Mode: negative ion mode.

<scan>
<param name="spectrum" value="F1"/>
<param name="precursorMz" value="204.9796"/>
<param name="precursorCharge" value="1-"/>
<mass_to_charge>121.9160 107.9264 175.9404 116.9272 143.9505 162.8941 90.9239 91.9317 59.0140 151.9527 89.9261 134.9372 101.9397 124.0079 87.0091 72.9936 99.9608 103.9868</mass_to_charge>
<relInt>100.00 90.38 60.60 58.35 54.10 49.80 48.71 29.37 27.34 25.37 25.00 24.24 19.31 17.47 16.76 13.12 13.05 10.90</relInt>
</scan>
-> Likely inorganic or metal-containing ion. Observed at 1.3 min. Collision energy 40.

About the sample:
Organism or sample type: Mus musculus
MS platform: Thermo Q Exactive HF hybrid Orbitrap
Preparation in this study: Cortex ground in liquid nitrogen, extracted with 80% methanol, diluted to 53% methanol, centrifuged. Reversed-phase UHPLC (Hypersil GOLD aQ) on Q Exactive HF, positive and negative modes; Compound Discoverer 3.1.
This injection: genotype: wild type; material: anterior cingulate cortex; strain: FVB129 (wild-type control for FMR1); treatment: WT; chromatography: Reversed phase; Thermo Hypersil GOLD aQ (100 x 2.1mm,1.9um)
Project: Metabolic analysis of Anterior Cingulate Cortex in two Autism Spectrum Disorder mouse models
Accession: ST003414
